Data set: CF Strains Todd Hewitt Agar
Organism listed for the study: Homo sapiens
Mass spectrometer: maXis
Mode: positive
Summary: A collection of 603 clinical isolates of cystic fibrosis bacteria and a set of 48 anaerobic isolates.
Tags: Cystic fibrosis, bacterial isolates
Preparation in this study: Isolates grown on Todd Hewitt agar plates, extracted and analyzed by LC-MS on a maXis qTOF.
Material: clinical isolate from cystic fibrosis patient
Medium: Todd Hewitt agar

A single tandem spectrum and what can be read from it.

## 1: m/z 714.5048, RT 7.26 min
120.9712 / 15.7; 125.0610 / 16.5; 164.0067 / 17.6 = C2H8NNaO4P+;
217.9790 / 12.6; 295.2595 / 12.3 = C17H36NaO2+; 306.0305 / 12.5;
343.2259 / 13.4; 353.1259 / 12.6; 577.5176 / 100.0;
578.5186 / 31.6
Call: Likely the lipid PE 32:0 (C37H74NO8P, [M+Na]+). Another ion of the same compound would help confirm this. Confidence 0.81.
